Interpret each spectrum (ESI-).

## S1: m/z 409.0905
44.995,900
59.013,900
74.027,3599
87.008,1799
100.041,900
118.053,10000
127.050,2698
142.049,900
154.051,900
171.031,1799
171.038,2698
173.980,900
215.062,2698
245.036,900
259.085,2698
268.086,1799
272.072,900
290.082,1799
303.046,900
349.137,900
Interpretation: Fragments with one fitting formula: 100.041 C4H6NO2-, 87.008 C3H3O3-, 59.013 C2H3O2-. The spectrum may be mixed. RT 5.8 min.

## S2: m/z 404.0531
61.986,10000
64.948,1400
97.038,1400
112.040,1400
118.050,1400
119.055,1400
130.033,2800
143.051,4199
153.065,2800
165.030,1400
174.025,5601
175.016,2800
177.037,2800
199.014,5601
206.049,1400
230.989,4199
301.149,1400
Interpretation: Fragments with one fitting formula: 118.050 C4H8NO3-, 112.040 C5H6NO2-. RT 5.9 min.

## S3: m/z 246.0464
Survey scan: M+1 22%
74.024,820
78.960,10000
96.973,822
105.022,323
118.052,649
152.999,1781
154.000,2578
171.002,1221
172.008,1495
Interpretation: Composition C6H14O8P-; not identified further. The selected precursor is its M+1 isotope peak. RT 5.8 min.

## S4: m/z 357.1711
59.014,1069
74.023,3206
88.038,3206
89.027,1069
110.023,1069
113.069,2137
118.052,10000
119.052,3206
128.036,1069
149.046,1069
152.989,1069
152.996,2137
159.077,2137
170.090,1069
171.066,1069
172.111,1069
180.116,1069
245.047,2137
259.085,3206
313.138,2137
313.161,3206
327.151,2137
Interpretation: Best ion formula, uncertain: C21H25O5-. Much of the strong signal is not assigned to this ion. RT 5.8 min.

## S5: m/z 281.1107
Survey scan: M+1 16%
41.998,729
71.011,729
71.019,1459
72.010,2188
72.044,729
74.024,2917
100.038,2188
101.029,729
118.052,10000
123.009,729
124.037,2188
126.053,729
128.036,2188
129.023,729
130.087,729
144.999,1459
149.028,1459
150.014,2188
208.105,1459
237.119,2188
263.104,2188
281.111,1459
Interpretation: Neutral losses: CO2 to 237.119. Fragments with one fitting formula: 74.024 C2H4NO2-, 72.044 C3H6NO-, 72.010 C2H2NO2-. Commonly read as 74.024 (glycinate), though other structures fit. Formula candidates: C8H17N4O7- (75% of fragment height). RT 5.9 min.

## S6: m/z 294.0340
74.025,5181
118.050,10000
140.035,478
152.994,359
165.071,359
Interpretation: Fragments with one fitting formula: 74.025 C2H4NO2-. Commonly read as 74.025 (glycinate), though other structures fit. RT 5.8 min.

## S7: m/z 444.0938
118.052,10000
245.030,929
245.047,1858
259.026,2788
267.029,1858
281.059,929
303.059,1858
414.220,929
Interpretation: Formula candidates: C21H18NO10- (92% of fragment height); C22H22NO5S2- (92% of fragment height). RT 5.8 min.

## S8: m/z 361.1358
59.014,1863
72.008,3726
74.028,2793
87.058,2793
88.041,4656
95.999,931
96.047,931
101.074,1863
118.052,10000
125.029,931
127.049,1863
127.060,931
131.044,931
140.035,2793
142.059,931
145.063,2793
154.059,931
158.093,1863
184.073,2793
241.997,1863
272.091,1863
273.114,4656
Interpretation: Fragments with one fitting formula: 140.035 C6H6NO3-, 88.041 C3H6NO2-, 72.008 C2H2NO2-, 59.014 C2H3O2-. RT 5.9 min.

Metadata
Organism: Homo sapiens
MS platform: ABI Sciex 6600 TripleTOF
Preparation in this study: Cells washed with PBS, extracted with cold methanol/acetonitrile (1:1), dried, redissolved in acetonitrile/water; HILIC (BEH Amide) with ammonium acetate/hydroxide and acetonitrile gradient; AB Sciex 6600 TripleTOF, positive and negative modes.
Sample: strain: PLC/PRF/5 (PLC) hepatocellular carcinoma cell line; material: Cultured cells; genotype: circLARP2 knockout; chromatography: HILIC; ACQUITY UPLC BEH Amide (100 x 2.1mm,1.7um)
Dataset: A Mammalian Conserved Circular RNA CircLARP2 Regulates Hepatocellular Carcinoma Metastasis and Lipid Metabolism (Part 1)
